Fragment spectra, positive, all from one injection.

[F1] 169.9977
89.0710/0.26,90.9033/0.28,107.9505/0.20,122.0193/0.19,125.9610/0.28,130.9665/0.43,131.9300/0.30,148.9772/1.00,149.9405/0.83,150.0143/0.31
Likely inorganic or metal-containing ion. (p = 0.80). RT = 45 s

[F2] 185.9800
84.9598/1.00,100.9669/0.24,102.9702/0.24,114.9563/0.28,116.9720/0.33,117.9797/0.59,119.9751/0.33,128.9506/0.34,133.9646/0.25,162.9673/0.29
Likely inorganic or metal-containing ion. (p = 0.80). RT = 22 s

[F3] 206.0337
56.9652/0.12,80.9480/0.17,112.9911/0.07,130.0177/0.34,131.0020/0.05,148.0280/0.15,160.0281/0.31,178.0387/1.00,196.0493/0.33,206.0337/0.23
Reads as calcium adduct ion (CaC5H12NO5+). (p = 0.91). RT = 18 s

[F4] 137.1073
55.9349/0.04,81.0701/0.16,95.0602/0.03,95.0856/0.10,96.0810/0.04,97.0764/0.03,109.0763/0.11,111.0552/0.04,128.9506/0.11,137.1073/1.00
Likely formula C8H12N2 ([M+H]+, ion C8H13N2+). (p = 0.74). RT = 257 s.
Possible structures for C8H12N2 [M+H]+ (probability): 2-ethyl-3,5-dimethylpyrazine, CCc1ncc(C)nc1C (0.22) | 2,3,5,6-Tetramethylpyrazine, Cc1nc(C)c(C)nc1C (0.06) | other (0.72)
Peak formulas, by exact mass: m/z 81.0701 C6H9+ | m/z 95.0602 C5H7N2+ | m/z 95.0856 C7H11+ | m/z 96.0810 C6H10N+ | m/z 97.0764 C5H9N2+ | m/z 109.0763 C6H9N2+ | m/z 137.1073 C8H13N2+ precursor

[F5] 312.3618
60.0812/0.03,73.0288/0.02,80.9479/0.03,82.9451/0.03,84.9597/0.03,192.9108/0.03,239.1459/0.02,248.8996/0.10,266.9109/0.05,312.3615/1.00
Best ion formula, uncertain: C21H46N+. This scan alone may not settle the call. RT = 190 s

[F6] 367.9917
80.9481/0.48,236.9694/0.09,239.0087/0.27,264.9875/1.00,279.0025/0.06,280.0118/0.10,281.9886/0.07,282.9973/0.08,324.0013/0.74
Likely metal adduct ion. This scan alone may not settle the call. (p = 0.74). RT = 18 s

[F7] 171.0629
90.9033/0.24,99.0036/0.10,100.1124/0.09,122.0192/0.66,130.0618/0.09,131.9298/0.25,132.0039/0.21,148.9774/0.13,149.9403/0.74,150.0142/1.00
No confident formula. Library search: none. RT = 208 s

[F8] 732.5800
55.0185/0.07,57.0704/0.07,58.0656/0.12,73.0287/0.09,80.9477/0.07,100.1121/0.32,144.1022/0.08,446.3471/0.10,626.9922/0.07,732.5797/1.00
Low-mass fragments fit 144.1022 C7H14NO2+, 100.1121 C6H14N+, 73.0287 C3H5O2+, 58.0656 C3H8N+, 57.0704 C4H9+, 55.0185 C3H3O+. No confident formula. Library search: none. RT = 323 s

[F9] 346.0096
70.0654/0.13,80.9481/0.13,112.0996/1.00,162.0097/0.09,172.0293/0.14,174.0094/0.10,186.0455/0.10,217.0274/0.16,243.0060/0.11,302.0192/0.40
Precursor loses CO2 to 302.0192. Low-mass fragments fit 70.0654 C4H8N+. No confident formula. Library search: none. RT = 18 s

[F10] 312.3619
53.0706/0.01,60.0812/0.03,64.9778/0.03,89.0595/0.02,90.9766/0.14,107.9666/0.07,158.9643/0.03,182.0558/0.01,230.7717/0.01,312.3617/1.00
Low-mass fragments fit 89.0595 C4H9O2+, 60.0812 C3H10N+. No confident formula. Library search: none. RT = 484 s

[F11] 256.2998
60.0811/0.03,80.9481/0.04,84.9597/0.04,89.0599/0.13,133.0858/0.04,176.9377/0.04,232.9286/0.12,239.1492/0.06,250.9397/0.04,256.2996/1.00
Best ion formula, uncertain: C17H38N+. RT = 216 s

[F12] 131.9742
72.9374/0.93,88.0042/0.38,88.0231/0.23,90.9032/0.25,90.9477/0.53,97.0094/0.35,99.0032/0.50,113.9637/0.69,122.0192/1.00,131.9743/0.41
Likely inorganic or metal-containing ion. (p = 0.80). RT = 104 s

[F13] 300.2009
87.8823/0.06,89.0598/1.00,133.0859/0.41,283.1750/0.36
Likely Hexaethylene glycol, OCCOCCOCCOCCOCCOCCO or a close isomer (C12H26O7, [M+NH4]+). (p = 0.83). RT = 407 s.
Possible structures for C12H26O7 [M+NH4]+ (probability): Hexaethylene glycol, OCCOCCOCCOCCOCCOCCO (0.47) | other (0.53)
Peak formulas, by exact mass: m/z 89.0598 C4H9O2+ | m/z 133.0859 C6H13O3+ | m/z 283.1750 C12H27O7+

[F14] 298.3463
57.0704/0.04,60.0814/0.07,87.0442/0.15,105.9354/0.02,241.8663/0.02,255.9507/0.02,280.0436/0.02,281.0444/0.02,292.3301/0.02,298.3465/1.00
Best ion formula, uncertain: C20H44N+. RT = 224 s

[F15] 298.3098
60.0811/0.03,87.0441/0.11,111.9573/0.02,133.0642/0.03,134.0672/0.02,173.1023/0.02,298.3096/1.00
Best ion formula, uncertain: C19H40NO+. RT = 216 s

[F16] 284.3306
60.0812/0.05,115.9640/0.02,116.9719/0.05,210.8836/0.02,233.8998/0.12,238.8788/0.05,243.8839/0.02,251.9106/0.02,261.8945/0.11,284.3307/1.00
Best ion formula, uncertain: C19H42N+. RT = 494 s

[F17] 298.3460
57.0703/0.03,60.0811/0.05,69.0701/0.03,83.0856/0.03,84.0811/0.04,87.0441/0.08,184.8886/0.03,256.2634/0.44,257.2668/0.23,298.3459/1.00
Best ion formula, uncertain: C20H44N+. RT = 348 s

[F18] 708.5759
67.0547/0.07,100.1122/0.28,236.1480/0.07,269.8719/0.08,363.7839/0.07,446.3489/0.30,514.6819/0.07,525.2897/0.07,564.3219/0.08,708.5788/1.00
Best ion formula, uncertain: C42H78NO7+. (p = 0.51). RT = 310 s.
Peak formulas, by exact mass: m/z 67.0547 C5H7+ | m/z 100.1122 C6H14N+ | m/z 236.1480 C10H22NO5+ | m/z 446.3489 C24H48NO6+ | m/z 708.5788 C42H78NO7+ precursor

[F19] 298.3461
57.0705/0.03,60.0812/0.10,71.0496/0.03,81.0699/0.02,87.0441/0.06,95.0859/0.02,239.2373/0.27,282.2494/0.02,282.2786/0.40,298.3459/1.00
Low-mass fragments fit 95.0859 C7H11+, 87.0441 C4H7O2+, 81.0699 C6H9+, 71.0496 C4H7O+, 60.0812 C3H10N+, 57.0705 C4H9+. No confident formula. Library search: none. RT = 256 s

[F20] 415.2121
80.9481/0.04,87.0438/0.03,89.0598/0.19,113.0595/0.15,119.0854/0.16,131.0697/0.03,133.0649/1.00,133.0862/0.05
[M+H]+ of C24H30O6; a weak lead is Dimethyldibenzylidene sorbitol, Cc1ccc(C2OC3COC(c4ccc(C)c(C)c4)OC3C(C(O)CO)O2)cc1C or something close to it. (p = 0.59). RT = 246 s.
Possible structures for C24H30O6 [M+H]+ (probability): Dimethyldibenzylidene sorbitol, Cc1ccc(C2OC3COC(c4ccc(C)c(C)c4)OC3C(C(O)CO)O2)cc1C (0.32) | CCc1ccc(C2OC3COC(c4ccc(CC)cc4)OC3C(C(O)CO)O2)cc1 (0.08) | Cc1ccc(C2OC3COC(c4ccc(C)cc4C)OC3C(C(O)CO)O2)c(C)c1 (0.06) | Cc1cc(C)cc(C2OC3COC(c4cc(C)cc(C)c4)OC3C(C(O)CO)O2)c1 (0.05) | Cc1ccc(C2OCC(C(O)C(O)C3COC(c4ccc(C)c(C)c4)O3)O2)cc1C (0.04) | other (0.45)
Peak formulas, by exact mass: m/z 113.0595 C6H9O2+ | m/z 119.0854 C9H11+ | m/z 133.0649 C9H9O+

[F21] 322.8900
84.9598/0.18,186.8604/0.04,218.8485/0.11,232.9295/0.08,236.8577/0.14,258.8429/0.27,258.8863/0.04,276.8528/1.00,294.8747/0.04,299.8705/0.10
Likely inorganic or metal-containing ion. (p = 0.80). RT = 501 s

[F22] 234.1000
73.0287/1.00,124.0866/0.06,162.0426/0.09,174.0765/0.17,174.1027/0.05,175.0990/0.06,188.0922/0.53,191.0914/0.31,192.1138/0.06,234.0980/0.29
Best ion formula, uncertain: C9H16NO6+. (p = 0.72). RT = 417 s.
Peak formulas, by exact mass: m/z 73.0287 C3H5O2+ | m/z 174.0765 C7H12NO4+ | m/z 188.0922 C8H14NO4+ | m/z 191.0914 C8H15O5+ | m/z 234.0980 C9H16NO6+ precursor

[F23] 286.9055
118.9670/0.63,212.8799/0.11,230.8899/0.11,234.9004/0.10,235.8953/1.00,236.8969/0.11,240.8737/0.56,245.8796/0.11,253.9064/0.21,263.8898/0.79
Likely inorganic or metal-containing ion. (p = 0.80). RT = 418 s

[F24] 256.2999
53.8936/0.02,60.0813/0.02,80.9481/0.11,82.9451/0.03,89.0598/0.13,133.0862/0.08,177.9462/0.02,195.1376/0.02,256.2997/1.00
Low-mass fragments fit 60.0813 C3H10N+. No confident formula. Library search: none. RT = 251 s

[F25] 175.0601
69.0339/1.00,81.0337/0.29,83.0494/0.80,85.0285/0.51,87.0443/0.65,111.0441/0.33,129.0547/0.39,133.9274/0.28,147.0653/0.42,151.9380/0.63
Likely formula C7H10O5 ([M+H]+, ion C7H11O5+). (p = 0.73). RT = 222 s.
Possible structures (probability): O=COC1COC2C(O)COC12 as [M+H]+ (0.41) | [2-(3,4-dihydroxyoxolan-2-yl)-2-hydroxyethyl] formate, O=COCC(O)C1OCC(O)C1O as [M+H-H2O]+ (0.06) | 3,5,10,11-tetraoxatricyclo[6.2.1.02,6]undecan-7-ol, OC1C2COC(O2)C2OCOC12 as [M+H]+ (0.06) | other (0.47)
Peak formulas, by exact mass: m/z 69.0339 C4H5O+ | m/z 81.0337 C5H5O+ | m/z 83.0494 C5H7O+ | m/z 85.0285 C4H5O2+ | m/z 87.0443 C4H7O2+ | m/z 111.0441 C6H7O2+ | m/z 129.0547 C6H9O3+ | m/z 147.0653 C6H11O4+

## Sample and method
Source given for the study: environmental samples
Acquired on: Q Exactive
Study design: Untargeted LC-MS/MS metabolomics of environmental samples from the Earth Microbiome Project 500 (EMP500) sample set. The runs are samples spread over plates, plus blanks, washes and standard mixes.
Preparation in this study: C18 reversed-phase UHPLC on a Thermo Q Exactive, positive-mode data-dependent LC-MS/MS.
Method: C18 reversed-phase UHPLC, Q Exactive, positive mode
Title: EMP 500 Metabolomics
Keywords: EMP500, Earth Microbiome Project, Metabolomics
